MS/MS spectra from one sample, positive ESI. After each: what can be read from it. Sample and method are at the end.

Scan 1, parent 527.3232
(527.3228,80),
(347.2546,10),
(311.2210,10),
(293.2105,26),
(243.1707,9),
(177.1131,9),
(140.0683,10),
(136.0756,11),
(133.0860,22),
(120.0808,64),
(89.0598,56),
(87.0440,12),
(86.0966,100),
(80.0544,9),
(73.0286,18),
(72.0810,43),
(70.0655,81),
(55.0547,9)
By mass alone: 133.0860 C6H13O3+, 89.0598 C4H9O2+, 87.0440 C4H7O2+, 86.0966 C5H12N+, 73.0286 C3H5O2+, 72.0810 C4H10N+, 70.0655 C4H8N+, 55.0547 C4H7+. Possible markers: 133.0860 (polyethylene glycol unit), 89.0598 (polyethylene glycol unit), 86.0966 (leucine or isoleucine immonium). No confident formula. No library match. tR 3.4 min.

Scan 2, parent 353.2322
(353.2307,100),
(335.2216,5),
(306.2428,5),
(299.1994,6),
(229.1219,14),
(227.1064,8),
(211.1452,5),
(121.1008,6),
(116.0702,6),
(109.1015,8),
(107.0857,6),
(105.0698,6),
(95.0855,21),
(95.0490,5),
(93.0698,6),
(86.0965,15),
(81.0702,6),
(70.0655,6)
Precursor loses H2O to 335.2216. By mass alone: 121.1008 C9H13+, 116.0702 C5H10NO2+, 109.1015 C8H13+, 107.0857 C8H11+, 105.0698 C8H9+, 95.0855 C7H11+, 93.0698 C7H9+, 86.0965 C5H12N+, 81.0702 C6H9+, 70.0655 C4H8N+. Possible markers: 86.0965 (leucine or isoleucine immonium), 70.0655 (proline immonium). No confident formula. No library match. tR 3.3 min.

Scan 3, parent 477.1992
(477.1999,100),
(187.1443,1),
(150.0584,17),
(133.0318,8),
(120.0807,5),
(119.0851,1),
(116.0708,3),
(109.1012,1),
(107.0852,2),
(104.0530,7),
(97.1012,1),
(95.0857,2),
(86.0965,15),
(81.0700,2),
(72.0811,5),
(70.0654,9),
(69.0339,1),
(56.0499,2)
Ion C25H30N2NaO6+, likely [M+Na]+ of C25H30N2O6; structure open. This ion alone may not settle the call. Estimated probability 0.74. tR 3.3 min.
Peaks: 56.0499 C3H6N+; 69.0339 C4H5O+; 70.0654 C4H8N+; 72.0811 C4H10N+; 81.0700 C6H9+; 86.0965 C5H12N+; 95.0857 C7H11+; 97.1012 C7H13+; 107.0852 C8H11+; 109.1012 C8H13+; 116.0708 C5H10NO2+; 119.0851 C9H11+; 187.1443 C9H19N2O2+; 477.1999 C25H30N2NaO6+ precursor

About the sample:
Source: Mus musculus
Instrument: Q Exactive
Strain: C57BL/6N
Method: C18 UHPLC, Q Exactive, positive mode
Material: feces
Dataset: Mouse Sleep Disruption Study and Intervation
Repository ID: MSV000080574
